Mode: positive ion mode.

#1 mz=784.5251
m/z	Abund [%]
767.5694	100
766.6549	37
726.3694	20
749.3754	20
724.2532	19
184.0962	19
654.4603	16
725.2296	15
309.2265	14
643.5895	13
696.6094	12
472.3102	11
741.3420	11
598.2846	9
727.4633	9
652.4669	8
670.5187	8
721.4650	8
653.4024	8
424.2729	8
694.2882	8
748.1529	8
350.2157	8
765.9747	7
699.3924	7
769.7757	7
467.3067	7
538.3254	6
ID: Ion formula probably C46H75NO7P+. This scan alone may not settle the call. RT = 14.6 min

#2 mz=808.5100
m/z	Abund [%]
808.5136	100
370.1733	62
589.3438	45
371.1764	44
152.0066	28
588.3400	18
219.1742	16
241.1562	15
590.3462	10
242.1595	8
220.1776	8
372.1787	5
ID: Ion formula probably C48H69N3NaO6+. The selected precursor is its M+2 isotope peak. RT = 14.6 min

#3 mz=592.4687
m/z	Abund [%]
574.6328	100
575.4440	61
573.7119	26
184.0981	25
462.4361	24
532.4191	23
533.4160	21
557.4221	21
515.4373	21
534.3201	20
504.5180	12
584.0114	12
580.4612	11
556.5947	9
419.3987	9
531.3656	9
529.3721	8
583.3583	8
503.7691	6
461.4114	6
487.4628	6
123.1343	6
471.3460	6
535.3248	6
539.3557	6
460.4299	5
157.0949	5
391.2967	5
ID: Ion formula C32H67NO6P+; adduct and structure open. This scan alone may not settle the call. RT = 14.7 min

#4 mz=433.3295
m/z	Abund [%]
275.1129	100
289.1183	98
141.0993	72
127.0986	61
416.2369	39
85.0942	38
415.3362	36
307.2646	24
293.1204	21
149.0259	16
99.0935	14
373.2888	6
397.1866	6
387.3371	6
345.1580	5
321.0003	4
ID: Ion formula probably C27H45O4+. This scan alone may not settle the call. Some main peaks are unassigned, so the spectrum may be mixed. RT = 14.9 min

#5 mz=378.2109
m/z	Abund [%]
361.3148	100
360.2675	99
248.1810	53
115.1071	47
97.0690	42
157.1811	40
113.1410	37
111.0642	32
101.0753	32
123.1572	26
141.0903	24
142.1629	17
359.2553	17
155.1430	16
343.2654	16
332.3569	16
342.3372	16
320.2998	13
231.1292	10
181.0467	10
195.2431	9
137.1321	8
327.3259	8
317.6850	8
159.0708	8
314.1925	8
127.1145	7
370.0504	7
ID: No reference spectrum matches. Formula: undetermined. Fragments with one fitting formula: 155.1430 C10H19O+, 141.0903 C8H13O2+, 137.1321 C10H17+. RT = 15.1 min

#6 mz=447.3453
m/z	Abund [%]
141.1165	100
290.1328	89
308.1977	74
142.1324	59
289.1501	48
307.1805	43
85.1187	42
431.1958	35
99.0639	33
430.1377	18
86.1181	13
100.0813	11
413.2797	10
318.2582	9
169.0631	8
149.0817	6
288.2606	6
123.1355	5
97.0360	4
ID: Ion formula probably C28H47O4+. This scan alone may not settle the call. Some main peaks are unassigned, so the spectrum may be mixed. RT = 15.1 min

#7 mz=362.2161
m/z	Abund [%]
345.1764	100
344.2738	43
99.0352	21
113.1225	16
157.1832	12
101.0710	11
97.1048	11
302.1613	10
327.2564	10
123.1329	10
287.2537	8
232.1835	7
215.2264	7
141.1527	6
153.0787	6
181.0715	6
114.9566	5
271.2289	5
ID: Ion formula C17H32NO7+; adduct and structure open. This scan alone may not settle the call. RT = 15.2 min

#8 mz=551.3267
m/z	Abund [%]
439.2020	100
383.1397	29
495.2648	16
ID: [M+H]+ of C34H47O4P; best candidate, uncertain: bis(2,4-ditert-butylphenyl) phenyl phosphate, CC(C)(C)c1ccc(OP(=O)(Oc2ccccc2)Oc2ccc(C(C)(C)C)cc2C(C)(C)C)c(C(C)(C)C)c1. RT = 15.2 min.
Fragment ions: 495.2648 = C30H40O4P+ (C4H8 lost); 439.2020 = C26H32O4P+; 383.1397 = C22H24O4P+
Structure candidates for C34H47O4P [M+H]+, most likely first: bis(2,4-ditert-butylphenyl) phenyl phosphate, CC(C)(C)c1ccc(OP(=O)(Oc2ccccc2)Oc2ccc(C(C)(C)C)cc2C(C)(C)C)c(C(C)(C)C)c1 (55%); other (45%)

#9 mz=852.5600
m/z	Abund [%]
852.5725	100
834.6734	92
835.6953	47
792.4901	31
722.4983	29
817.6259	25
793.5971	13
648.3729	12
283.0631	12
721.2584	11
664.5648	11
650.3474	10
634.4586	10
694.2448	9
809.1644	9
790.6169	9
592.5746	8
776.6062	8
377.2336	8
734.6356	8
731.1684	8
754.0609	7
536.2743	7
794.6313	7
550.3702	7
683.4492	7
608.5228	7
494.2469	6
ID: Ion formula probably C43H83NO13P+. This ion alone may not settle the call. RT = 15.3 min

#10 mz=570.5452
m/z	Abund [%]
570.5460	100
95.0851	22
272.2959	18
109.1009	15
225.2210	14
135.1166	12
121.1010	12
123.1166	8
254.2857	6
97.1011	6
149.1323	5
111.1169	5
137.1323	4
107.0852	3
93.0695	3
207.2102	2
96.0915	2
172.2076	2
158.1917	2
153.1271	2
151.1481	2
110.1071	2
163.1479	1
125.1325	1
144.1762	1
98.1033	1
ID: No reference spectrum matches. Formula: undetermined. Fragments with one fitting formula: 163.1479 C12H19+, 153.1271 C10H17O+, 151.1481 C11H19+, 149.1323 C11H17+, 137.1323 C10H17+, 135.1166 C10H15+, 125.1325 C9H17+, 123.1166 C9H15+, 121.1010 C9H13+, 111.1169 C8H15+, 109.1009 C8H13+, 107.0852 C8H11+, 97.1011 C7H13+, 95.0851 C7H11+, 93.0695 C7H9+. RT = 15.6 min

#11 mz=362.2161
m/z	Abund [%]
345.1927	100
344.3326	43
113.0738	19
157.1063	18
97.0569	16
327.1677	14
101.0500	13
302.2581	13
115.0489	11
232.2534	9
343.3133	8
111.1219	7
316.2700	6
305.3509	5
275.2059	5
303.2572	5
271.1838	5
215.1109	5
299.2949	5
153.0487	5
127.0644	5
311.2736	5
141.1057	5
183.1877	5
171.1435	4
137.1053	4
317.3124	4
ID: Ion formula C17H32NO7+; adduct and structure open. This scan alone may not settle the call. RT = 15.6 min

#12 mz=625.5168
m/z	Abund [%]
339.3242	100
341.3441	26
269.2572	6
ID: C41H69O4+; most likely C41H70O5 as [M+H-H2O]+. No structure assigned. Likely class: Glycerolipids. This scan alone may not settle the call. RT = 15.7 min.
Fragment ions: 339.3242 = C22H43O2+

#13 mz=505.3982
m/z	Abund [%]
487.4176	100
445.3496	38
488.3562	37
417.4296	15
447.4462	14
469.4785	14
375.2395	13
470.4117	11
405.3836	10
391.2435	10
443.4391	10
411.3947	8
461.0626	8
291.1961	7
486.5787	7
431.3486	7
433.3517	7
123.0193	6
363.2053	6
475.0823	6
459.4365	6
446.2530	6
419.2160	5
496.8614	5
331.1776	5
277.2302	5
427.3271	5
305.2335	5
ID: Ion formula probably C30H53N2O4+. This scan alone may not settle the call. RT = 15.8 min

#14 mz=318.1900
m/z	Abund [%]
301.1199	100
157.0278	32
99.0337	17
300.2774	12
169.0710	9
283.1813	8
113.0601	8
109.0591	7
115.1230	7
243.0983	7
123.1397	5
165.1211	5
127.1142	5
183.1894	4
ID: Ion formula C15H28NO6+; adduct and structure open. This scan alone may not settle the call. Some main peaks are unassigned, so the spectrum may be mixed. RT = 16.0 min

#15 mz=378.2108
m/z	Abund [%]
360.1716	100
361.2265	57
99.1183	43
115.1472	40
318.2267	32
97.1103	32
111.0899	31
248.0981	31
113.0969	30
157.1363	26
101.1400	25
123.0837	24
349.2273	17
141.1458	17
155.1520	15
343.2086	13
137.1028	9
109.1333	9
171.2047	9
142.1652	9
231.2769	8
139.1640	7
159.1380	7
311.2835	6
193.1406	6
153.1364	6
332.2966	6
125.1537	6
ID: Ion formula probably C17H32NO8+. This scan alone may not settle the call. RT = 16.0 min

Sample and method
Organism or sample type: Homo sapiens
Acquired on: LTQ Velos ETD
Method: LC-MS/MS lipidomics positive mode
Clinical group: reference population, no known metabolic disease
Material: blood plasma
Study: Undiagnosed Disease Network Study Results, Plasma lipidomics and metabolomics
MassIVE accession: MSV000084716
